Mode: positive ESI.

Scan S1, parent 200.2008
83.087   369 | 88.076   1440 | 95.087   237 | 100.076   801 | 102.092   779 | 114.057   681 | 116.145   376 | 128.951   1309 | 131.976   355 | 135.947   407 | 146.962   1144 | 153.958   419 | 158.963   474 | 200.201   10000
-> Likely formula C12H25NO ([M+H]+, ion C12H26NO+). Observed at 5.8 min.

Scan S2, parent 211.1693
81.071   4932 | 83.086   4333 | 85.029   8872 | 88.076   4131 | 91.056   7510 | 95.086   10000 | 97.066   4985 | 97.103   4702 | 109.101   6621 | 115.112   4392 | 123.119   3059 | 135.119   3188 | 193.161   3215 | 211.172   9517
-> Low-mass fragments fit 109.101 C8H13+, 95.086 C7H11+, 85.029 C4H5O2+, 83.086 C6H11+, 81.071 C6H9+. Observed at 5.7 min.

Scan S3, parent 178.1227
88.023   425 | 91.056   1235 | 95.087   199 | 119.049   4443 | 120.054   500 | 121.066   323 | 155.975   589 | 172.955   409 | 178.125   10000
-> Neutral losses: C3H9N to 119.049. Formula candidates: C11H16NO+ (score 0.15, explains 28%). Observed at 5.9 min.

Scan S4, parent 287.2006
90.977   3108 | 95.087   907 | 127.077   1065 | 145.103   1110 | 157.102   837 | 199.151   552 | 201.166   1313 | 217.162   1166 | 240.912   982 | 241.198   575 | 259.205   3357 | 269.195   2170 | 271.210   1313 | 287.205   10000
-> Low-mass fragments fit 157.102 C12H13+, 95.087 C7H11+. Observed at 5.9 min.

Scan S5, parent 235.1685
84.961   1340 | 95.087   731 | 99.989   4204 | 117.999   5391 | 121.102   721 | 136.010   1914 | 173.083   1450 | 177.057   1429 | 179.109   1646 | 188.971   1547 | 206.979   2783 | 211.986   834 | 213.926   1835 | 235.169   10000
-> Best ion formula, uncertain: C15H23O2+. The call may need more than this one scan. Much of the strong signal is not assigned to this ion. Observed at 5.8 min.

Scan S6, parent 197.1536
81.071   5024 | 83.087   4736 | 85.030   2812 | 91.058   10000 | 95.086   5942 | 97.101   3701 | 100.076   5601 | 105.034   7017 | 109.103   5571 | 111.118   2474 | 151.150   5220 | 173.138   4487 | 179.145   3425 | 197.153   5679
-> Composition C12H21O2+; not identified further. Observed at 5.7 min.

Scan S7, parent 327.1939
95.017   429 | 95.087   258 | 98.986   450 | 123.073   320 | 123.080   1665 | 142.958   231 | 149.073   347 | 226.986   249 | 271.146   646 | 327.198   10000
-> Low-mass fragments fit 95.087 C7H11+. Formula candidates: C14H32O6P+ (score 0.09, explains 53%). Observed at 5.7 min.

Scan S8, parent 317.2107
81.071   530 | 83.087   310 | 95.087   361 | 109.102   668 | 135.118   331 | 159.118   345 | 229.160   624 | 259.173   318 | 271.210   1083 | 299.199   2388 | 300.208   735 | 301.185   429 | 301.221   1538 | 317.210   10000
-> Composition C20H29O3+; not identified further. Observed at 5.8 min.

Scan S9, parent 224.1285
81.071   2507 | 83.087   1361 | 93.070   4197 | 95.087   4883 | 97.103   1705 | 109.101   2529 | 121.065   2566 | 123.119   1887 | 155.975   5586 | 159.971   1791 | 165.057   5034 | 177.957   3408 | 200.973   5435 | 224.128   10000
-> Best ion formula, uncertain: C12H18NO3+. Much of the strong signal is not assigned to this ion. Observed at 5.8 min.

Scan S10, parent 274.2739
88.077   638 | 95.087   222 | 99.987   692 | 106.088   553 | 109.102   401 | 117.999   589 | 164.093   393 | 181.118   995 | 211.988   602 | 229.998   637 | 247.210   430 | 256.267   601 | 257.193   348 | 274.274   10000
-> Composition C16H36NO2+; not identified further. Observed at 5.7 min.

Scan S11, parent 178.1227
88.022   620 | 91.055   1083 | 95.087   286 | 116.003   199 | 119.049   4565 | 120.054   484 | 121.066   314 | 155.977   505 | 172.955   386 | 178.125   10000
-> Neutral losses: C3H9N to 119.049. Formula candidates: C11H16NO+ (score 0.52, explains 44%). The first would be C11H15NO as [M+H]+. If C11H16NO+: fragment formulas: 121.066 C8H9O+, 119.049 C8H7O+, 91.055 C7H7+. Observed at 5.8 min.

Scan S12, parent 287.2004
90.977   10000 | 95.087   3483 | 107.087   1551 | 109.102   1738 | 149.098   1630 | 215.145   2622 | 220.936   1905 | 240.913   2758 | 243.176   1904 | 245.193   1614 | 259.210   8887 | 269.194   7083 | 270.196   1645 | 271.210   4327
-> Low-mass fragments fit 109.102 C8H13+. Observed at 5.7 min.

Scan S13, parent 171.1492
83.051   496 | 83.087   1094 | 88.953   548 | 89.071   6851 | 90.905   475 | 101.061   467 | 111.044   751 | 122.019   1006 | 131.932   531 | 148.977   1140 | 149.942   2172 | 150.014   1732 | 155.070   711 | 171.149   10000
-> Likely formula C9H18N2O ([M+H]+, ion C9H19N2O+). Observed at 5.8 min.

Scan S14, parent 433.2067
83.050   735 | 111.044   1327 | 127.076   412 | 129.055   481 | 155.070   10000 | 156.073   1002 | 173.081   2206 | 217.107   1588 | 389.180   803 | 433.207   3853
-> Tentatively 1,4,7,14,17,20-hexaoxacyclohexacosane-8,13,21,26-tetrone, O=C1CCCCC(=O)OCCOCCOC(=O)CCCCC(=O)OCCOCCO1 (C20H32O10, [M+H]+). Class: Carboxylic acids and derivatives. Observed at 5.8 min.
Peak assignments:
433.207 C20H33O10+ (precursor)
217.107 C10H17O5+
173.081 C8H13O4+
155.070 C8H11O3+
129.055 C6H9O3+
127.076 C7H11O2+
111.044 C6H7O2+
83.050 C5H7O+
Possible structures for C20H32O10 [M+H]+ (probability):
0.67 1,4,7,14,17,20-hexaoxacyclohexacosane-8,13,21,26-tetrone, O=C1CCCCC(=O)OCCOCCOC(=O)CCCCC(=O)OCCOCCO1
0.33 other

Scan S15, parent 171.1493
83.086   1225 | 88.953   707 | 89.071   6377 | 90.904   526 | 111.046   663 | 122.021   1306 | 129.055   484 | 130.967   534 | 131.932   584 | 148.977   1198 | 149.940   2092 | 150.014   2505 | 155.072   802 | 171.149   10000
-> Likely formula C9H18N2O ([M+H]+, ion C9H19N2O+). Observed at 5.7 min.

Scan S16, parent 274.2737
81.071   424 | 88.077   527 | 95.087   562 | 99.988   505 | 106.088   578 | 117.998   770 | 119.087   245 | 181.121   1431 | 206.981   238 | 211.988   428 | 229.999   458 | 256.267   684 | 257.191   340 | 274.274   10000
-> Composition C16H36NO2+; not identified further. Observed at 5.9 min.

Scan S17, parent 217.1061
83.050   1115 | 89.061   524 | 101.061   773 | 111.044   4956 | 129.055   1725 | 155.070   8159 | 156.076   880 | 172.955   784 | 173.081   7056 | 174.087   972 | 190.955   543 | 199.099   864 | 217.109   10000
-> Tentatively Lactone G (AA-DEG), O=C1CCCCC(=O)OCCOCCO1 (C10H16O5, [M+H]+). Observed at 5.9 min.
Peak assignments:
217.109 C10H17O5+ (precursor)
173.081 C8H13O4+ loss of C2H4O
155.070 C8H11O3+ loss of C2H6O2
129.055 C6H9O3+ loss of C4H8O2
111.044 C6H7O2+
101.061 C5H9O2+
89.061 C4H9O2+
83.050 C5H7O+
Possible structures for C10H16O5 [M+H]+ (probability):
0.62 Lactone G (AA-DEG), O=C1CCCCC(=O)OCCOCCO1
0.38 other

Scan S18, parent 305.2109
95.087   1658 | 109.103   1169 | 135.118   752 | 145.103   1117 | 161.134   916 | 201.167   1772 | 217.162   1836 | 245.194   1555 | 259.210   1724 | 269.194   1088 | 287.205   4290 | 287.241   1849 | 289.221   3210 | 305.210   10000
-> Composition C19H29O3+; not identified further. Observed at 5.8 min.

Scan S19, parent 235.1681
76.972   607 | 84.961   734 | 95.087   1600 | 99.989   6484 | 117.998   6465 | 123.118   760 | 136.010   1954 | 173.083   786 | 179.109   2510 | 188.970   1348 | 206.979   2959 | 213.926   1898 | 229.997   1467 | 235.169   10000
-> Best ion formula, uncertain: C13H24NaO2+. Another ion of the same compound would help confirm this. Much of the strong signal is not assigned to this ion. Observed at 5.7 min.

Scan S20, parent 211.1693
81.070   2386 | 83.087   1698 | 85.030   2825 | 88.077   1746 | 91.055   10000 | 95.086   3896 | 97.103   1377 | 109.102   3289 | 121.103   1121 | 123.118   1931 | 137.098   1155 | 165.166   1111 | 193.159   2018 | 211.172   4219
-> Likely formula C13H22O2 ([M+H]+, ion C13H23O2+). Observed at 5.8 min.
Peak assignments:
211.172 C13H23O2+ (precursor)
193.159 C13H21O+ loss of H2O
137.098 C9H13O+ loss of C4H10O
109.102 C8H13+
95.086 C7H11+
91.055 C7H7+
81.070 C6H9+

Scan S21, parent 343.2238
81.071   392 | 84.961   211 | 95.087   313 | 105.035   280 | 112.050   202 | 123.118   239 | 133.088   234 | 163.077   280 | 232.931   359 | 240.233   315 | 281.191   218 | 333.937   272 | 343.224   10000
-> [M+Na]+ of C20H32O3, probably Grindelic acid, CC1=CCC2C(C)(C)CCCC2(C)C12CCC(C)(CC(=O)O)O2. A better scan would help confirm this. Observed at 5.8 min.
Peak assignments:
343.224 C20H32NaO3+ (precursor)
163.077 C10H11O2+
123.118 C9H15+
105.035 C7H5O+
95.087 C7H11+
81.071 C6H9+
Possible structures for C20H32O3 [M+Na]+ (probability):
0.78 Grindelic acid, CC1=CCC2C(C)(C)CCCC2(C)C12CCC(C)(CC(=O)O)O2
0.22 other

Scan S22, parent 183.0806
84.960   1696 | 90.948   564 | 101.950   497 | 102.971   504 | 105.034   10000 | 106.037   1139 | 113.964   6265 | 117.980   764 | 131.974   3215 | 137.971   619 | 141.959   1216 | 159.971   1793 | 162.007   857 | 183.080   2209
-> Benzophenone, O=C(c1ccccc1)c1ccccc1; C13H10O, [M+H]+. No standard was run. Much of the strong signal is not assigned to this ion. Observed at 5.7 min.

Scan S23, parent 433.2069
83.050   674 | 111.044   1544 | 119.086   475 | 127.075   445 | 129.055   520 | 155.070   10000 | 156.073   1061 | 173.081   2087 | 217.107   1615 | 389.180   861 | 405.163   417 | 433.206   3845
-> Tentatively 1,4,7,14,17,20-hexaoxacyclohexacosane-8,13,21,26-tetrone, O=C1CCCCC(=O)OCCOCCOC(=O)CCCCC(=O)OCCOCCO1 (C20H32O10, [M+H]+). Class: Carboxylic acids and derivatives. Observed at 5.7 min.
Peak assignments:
433.206 C20H33O10+ (precursor)
389.180 C18H29O9+ loss of C2H4O
217.107 C10H17O5+
173.081 C8H13O4+
155.070 C8H11O3+
129.055 C6H9O3+
127.075 C7H11O2+
119.086 C9H11+
111.044 C6H7O2+
83.050 C5H7O+
Possible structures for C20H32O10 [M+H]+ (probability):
0.67 1,4,7,14,17,20-hexaoxacyclohexacosane-8,13,21,26-tetrone, O=C1CCCCC(=O)OCCOCCOC(=O)CCCCC(=O)OCCOCCO1
0.33 other

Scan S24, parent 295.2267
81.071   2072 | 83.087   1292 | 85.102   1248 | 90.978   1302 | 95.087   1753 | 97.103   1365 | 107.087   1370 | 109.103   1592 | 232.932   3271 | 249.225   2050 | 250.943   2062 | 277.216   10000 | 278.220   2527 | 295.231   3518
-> Composition C18H31O3+; not identified further. Observed at 5.9 min.

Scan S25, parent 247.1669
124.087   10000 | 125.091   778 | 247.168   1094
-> Best ion formula, uncertain: C12H19N6+. A better scan would help confirm this. Observed at 5.7 min.
Peak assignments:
247.168 C12H19N6+ (precursor)
124.087 C6H10N3+

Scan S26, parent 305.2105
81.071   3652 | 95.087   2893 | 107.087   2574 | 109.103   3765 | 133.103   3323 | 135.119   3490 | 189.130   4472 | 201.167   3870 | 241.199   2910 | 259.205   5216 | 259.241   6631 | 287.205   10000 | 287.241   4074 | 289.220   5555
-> Neutral losses: CH2O2 to 259.205. Low-mass fragments fit 107.087 C8H11+. Observed at 5.7 min.

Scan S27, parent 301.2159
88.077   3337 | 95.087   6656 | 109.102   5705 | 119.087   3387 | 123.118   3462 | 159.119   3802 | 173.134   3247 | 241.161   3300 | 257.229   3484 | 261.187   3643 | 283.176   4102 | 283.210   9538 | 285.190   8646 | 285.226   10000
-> Low-mass fragments fit 173.134 C13H17+, 109.102 C8H13+, 95.087 C7H11+. Observed at 5.8 min.

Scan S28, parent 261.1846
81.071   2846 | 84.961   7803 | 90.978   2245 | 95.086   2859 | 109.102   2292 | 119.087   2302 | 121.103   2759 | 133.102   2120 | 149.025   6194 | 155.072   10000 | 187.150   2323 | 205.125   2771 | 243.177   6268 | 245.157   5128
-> Low-mass fragments fit 133.102 C10H13+, 109.102 C8H13+, 95.086 C7H11+. Observed at 5.7 min.

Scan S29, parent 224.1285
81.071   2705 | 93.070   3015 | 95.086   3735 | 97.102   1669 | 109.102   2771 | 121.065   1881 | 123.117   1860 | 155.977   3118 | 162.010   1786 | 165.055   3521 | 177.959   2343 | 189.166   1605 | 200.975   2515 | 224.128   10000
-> Best ion formula, uncertain: C12H18NO3+. Observed at 5.7 min.

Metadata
Source: Homo sapiens
Instrument: Q Exactive
Study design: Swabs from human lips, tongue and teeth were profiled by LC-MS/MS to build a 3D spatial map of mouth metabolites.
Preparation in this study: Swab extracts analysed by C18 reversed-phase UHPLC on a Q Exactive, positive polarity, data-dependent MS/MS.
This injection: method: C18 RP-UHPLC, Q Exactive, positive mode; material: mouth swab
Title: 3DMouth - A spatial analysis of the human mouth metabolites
Keywords: Human, Swab, Mouth, Teeth
